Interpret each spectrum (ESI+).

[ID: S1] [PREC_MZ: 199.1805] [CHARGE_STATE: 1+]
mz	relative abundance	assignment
91.0545	100	C7H7+
74.0969	67	C4H12N+
128.9508	29
57.0705	27	C4H9+
199.1809	21	C11H23N2O+ (precursor)
69.0705	20	C5H9+
81.0703	20	C6H9+
100.0760	20	C5H10NO+ loss of C6H13N
95.0858	19	C7H11+
55.0549	16	C4H7+
146.9610	15
55.9351	15
83.0861	14	C6H11+
93.0702	11	C7H9+
158.9610	11
71.0860	10	C5H11+
67.0547	10	C5H7+
154.0857	9
135.9453	9
153.0906	9
181.0855	8
115.9641	8
107.0858	8	C8H11+ loss of C3H12N2O
114.0552	8
71.0496	7	C4H7O+
109.1012	7	C8H13+ loss of C3H10N2O
181.1004	7
92.0579	7
END
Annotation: Best ion formula, uncertain: C11H23N2O+. Another ion of the same compound would help confirm this. Estimated probability 0.68. RT 180 s.

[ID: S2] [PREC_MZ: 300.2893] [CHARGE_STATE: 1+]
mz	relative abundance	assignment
282.2773	100
69.0705	86	C5H9+
95.0859	75	C7H11+
57.0706	68	C4H9+
83.0859	55	C6H11+
81.0703	52	C6H9+
109.1013	47	C8H13+
55.0550	44	C4H7+
97.1013	22	C7H13+
71.0859	21	C5H11+
283.1730	19
67.0547	19	C5H7+
111.1169	18	C8H15+
298.3461	18
100.0759	17	C5H10NO+
121.1011	15	C9H13+
123.1167	14	C9H15+
91.0550	14	C7H7+
93.0702	14	C7H9+
283.2808	13
247.2407	13
89.0600	13
71.0498	12	C4H7O+
97.0649	11	C6H9O+
300.2881	11	C18H38NO2+ (precursor)
268.2603	11
105.0700	10	C8H9+
107.0860	10	C8H11+
END
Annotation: The ion is C18H38NO2+. Estimated probability 1.00. RT 180 s.

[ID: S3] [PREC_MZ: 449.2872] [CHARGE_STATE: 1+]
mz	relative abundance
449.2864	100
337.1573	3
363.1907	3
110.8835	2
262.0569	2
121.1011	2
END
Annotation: The ion is C24H42NaO6+. Another ion of the same compound would help confirm this. RT 183 s.

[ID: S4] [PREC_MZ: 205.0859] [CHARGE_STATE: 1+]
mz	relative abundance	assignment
149.0231	100	C8H5O3+ loss of C4H8
113.9636	13
150.0267	10
57.0706	9	C4H9+
121.0285	9	C7H5O2+ loss of C5H8O
116.0531	7
73.0653	6	C4H9O+
115.9639	6
165.1130	6
88.0220	4
105.0701	3
131.9745	3
81.0705	3
93.0702	3
154.9902	3
120.0808	3
121.1012	3
124.0872	3
72.9378	3
148.0868	3
119.0858	3
107.0855	2
83.0608	2
133.1009	2
91.0543	2
END
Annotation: Likely formula C12H12O3 ([M+H]+, ion C12H13O3+). Estimated probability 0.77. RT 185 s.
Structure candidates for C12H14O4 [M+H-H2O]+, most likely first: 4-butoxycarbonylbenzoic acid, CCCCOC(=O)c1ccc(C(=O)O)cc1 10% | Monobutyl phthalate, CCCCOC(=O)c1ccccc1C(=O)O 8% | not listed 82%

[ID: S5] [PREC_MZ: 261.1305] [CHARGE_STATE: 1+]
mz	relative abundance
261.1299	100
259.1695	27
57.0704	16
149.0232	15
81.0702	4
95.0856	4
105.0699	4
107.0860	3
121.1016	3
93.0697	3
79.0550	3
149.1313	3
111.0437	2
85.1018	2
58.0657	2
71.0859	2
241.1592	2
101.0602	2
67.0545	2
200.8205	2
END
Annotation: Best ion formula, uncertain: C10H22NaO6+. Another ion of the same compound would help confirm this. RT 185 s.

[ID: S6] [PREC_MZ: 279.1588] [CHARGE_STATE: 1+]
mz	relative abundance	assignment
149.0231	100	C8H5O3+
91.0545	24	C7H7+
105.0701	15	C8H9+
117.0699	15	C9H9+
57.0705	14	C4H9+
204.0434	12
233.1320	11
81.0702	10	C6H9+
191.0852	9	C15H11+ loss of CH12O4
124.0869	8
95.0857	8	C7H11+
150.0267	8
108.0445	7
219.0562	6
109.1014	6	C8H13+
67.0547	6	C5H7+
167.0332	5	C8H7O4+
156.0111	5
69.0704	5	C5H9+
71.0860	5	C5H11+
218.1083	5
93.0701	4	C7H9+
155.0850	4
121.1008	4
55.0549	2
92.0497	2
70.9138	2
121.0283	2
END
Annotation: Likely formula C16H22O4 ([M+H]+, ion C16H23O4+). Estimated probability 1.00. RT 189 s.
Structure candidates for C16H22O4 [M+H]+, most likely first: Dibutyl phthalate, CCCCOC(=O)c1ccccc1C(=O)OCCCC 19% | MEHP, CCCCC(CC)COC(=O)c1ccccc1C(=O)O 12% | Octyl hydrogen phthalate, CCCCCCCCOC(=O)c1ccccc1C(=O)O 9% | Diisobutyl phthalate, CC(C)COC(=O)c1ccccc1C(=O)OCC(C)C 6% | Di-tert-butyl phthalate, CC(C)(C)OC(=O)c1ccccc1C(=O)OC(C)(C)C 6% | not listed 48%

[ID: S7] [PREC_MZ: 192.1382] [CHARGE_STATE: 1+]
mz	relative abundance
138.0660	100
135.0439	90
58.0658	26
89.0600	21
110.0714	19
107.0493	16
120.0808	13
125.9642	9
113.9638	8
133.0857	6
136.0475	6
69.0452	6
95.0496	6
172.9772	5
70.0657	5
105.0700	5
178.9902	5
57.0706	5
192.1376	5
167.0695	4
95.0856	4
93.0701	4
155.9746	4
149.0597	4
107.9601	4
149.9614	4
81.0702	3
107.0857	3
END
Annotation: Best ion formula, uncertain: C12H18NO+. This scan alone may not settle the call. Much of the strong signal is not assigned to this ion. RT 190 s.

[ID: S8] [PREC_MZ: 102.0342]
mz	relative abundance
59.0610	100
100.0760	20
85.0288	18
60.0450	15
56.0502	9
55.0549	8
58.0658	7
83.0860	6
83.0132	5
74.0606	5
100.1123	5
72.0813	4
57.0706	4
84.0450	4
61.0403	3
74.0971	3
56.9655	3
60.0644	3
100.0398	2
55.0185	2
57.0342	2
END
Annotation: No confident formula. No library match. RT 195 s.

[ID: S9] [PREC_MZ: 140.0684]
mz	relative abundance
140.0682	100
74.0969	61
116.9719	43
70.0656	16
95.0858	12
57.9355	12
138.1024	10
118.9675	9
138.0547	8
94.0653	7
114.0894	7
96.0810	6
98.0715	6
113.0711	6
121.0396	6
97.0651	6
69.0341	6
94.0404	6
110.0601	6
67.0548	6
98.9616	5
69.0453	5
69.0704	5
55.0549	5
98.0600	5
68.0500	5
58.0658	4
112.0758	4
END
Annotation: Best ion formula, uncertain: C5H11NNaO2+. This spectrum alone may not be enough to confirm it. RT 195 s.

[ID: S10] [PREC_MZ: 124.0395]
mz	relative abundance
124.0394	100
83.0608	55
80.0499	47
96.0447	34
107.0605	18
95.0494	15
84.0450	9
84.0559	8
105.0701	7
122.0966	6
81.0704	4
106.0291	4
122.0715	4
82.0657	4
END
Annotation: Best ion formula, uncertain: C6H6NO2+. This spectrum alone may not be enough to confirm it. RT 195 s.

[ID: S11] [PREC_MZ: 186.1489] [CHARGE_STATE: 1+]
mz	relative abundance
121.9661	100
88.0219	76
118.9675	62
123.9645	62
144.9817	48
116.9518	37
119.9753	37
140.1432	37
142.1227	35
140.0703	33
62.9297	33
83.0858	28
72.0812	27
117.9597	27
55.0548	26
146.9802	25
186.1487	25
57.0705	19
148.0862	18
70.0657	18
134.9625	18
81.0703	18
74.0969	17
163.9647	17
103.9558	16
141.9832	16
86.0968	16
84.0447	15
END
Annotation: Likely formula C10H19NO2 ([M+H]+, ion C10H20NO2+). Much of the strong signal is not assigned to this ion. RT 198 s.

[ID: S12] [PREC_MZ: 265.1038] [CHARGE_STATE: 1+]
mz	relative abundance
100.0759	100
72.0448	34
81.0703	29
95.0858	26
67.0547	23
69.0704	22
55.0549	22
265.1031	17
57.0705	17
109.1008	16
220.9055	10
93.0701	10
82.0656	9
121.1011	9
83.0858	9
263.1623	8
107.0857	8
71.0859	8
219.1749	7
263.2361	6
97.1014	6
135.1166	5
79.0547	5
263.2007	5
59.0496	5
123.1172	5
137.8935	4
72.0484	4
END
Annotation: Small ions: 135.1166 C10H15+, 121.1011 C9H13+, 109.1008 C8H13+, 107.0857 C8H11+, 100.0759 C5H10NO+, 97.1014 C7H13+, 95.0858 C7H11+, 93.0701 C7H9+, 83.0858 C6H11+, 81.0703 C6H9+, 72.0448 C3H6NO+, 71.0859 C5H11+, 69.0704 C5H9+, 67.0547 C5H7+, 57.0705 C4H9+, 55.0549 C4H7+. Formula candidates: C10H21N2O2S2+ (86% of fragment height); C9H17N2O7+ (86% of fragment height). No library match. RT 203 s.

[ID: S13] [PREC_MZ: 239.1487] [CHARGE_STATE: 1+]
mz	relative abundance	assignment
89.0601	100	C4H9O2+
95.0857	53	C7H11+
133.0861	42	C6H13O3+
81.0703	40	C6H9+
57.0706	39	C4H9+
69.0704	31	C5H9+
55.0549	25	C4H7+
71.0861	23	C5H11+
93.0699	20	C7H9+
67.0547	14	C5H7+
83.0860	13	C6H11+
121.1011	13	C9H13+
109.1015	13	C8H13+
79.0548	12	C6H7+
237.2216	10
97.0652	9	C6H9O+
105.0703	9	C8H9+
97.1011	8	C7H13+
129.0480	8
158.1545	8
95.0501	8	C6H7O+
195.1217	7
151.0968	7	C6H15O4+ loss of C4H8O2
133.1011	7
239.1465	7	C10H23O6+ (precursor)
83.0494	7	C5H7O+
145.0428	7
59.0497	6	C3H7O+
END
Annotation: Best ion formula, uncertain: C10H23O6+. Estimated probability 0.83. RT 210 s.

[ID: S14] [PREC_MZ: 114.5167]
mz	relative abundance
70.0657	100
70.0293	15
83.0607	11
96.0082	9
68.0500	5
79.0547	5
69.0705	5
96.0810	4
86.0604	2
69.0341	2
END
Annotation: No confident formula. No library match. RT 210 s.

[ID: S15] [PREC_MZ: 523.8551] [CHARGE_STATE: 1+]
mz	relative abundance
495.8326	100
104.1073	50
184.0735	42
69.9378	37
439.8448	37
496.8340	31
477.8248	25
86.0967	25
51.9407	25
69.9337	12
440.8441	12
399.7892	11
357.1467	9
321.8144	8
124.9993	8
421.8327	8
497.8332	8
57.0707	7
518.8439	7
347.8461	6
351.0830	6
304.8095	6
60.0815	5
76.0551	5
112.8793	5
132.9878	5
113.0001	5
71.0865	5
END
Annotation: Likely inorganic or metal-containing ion. Estimated probability 0.65. RT 217 s.

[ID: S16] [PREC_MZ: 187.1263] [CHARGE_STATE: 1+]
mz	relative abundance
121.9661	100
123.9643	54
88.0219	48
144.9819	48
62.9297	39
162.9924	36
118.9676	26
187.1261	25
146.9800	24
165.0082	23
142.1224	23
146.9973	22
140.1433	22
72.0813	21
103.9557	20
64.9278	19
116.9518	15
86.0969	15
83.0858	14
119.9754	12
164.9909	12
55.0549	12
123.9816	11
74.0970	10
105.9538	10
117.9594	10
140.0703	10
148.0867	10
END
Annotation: Best ion formula, uncertain: C9H19N2S+. This spectrum alone may not be enough to confirm it. Much of the strong signal is not assigned to this ion. RT 222 s.

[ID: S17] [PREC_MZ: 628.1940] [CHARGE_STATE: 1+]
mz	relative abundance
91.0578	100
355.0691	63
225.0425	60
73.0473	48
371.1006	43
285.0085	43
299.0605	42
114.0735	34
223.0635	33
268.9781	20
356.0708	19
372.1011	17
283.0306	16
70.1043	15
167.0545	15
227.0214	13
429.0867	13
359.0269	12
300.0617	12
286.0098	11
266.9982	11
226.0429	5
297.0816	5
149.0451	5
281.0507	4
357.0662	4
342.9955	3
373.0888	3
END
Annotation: Likely siloxane background ion. Estimated probability 0.95. RT 226 s.

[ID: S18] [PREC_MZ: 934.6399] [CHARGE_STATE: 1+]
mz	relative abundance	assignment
163.1115	100	C11H15O+
107.0493	71	C7H7O+ hydroxybenzyl
219.1736	57	C15H23O+ (piece *Cc1cc(C(C)(C)C)c(O)c(C(C)(C)C)c1)
527.2994	33	C31H43O7+
415.1740	29	C23H27O7+
471.2357	29	C27H35O7+
83.0496	29	C5H7O+
149.0592	21	C9H9O2+
637.2996	20	C36H45O10+
581.2348	15
203.1427	14	C14H19O+
675.3517	12
528.3040	12
205.1221	11	C13H17O2+
563.2252	11
693.3629	10	C40H53O10+
164.1146	7
220.1775	6
472.2429	5
731.4127	5
416.1775	5
147.0797	5	C10H11O+
267.1207	5
67.0547	4	C5H7+
619.2875	4
121.1008	3
159.0795	3
613.0251	3
END
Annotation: [M+NH4]+ of C56H84O10, probably CC(C)(C)c1cc(CCC(=O)OCC(CO)(COC(=O)CCc2cc(C(C)(C)C)c(O)c(C(C)(C)C)c2)COC(=O)CCc2cc(C(C)(C)C)c(O)c(C(C)(C)C)c2)cc(C(C)(C)C)c1O. Estimated probability 0.75. RT 227 s.
Structure candidates for C56H84O10 [M+NH4]+, most likely first: CC(C)(C)c1cc(CCC(=O)OCC(CO)(COC(=O)CCc2cc(C(C)(C)C)c(O)c(C(C)(C)C)c2)COC(=O)CCc2cc(C(C)(C)C)c(O)c(C(C)(C)C)c2)cc(C(C)(C)C)c1O 75% | not listed 25%

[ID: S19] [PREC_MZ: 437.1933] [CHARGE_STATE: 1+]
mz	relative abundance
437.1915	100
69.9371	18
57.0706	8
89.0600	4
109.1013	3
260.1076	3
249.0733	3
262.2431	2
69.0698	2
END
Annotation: Best ion formula, uncertain: C24H30NaO6+. RT 228 s.

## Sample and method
Acquired on: Q Exactive Plus
Sample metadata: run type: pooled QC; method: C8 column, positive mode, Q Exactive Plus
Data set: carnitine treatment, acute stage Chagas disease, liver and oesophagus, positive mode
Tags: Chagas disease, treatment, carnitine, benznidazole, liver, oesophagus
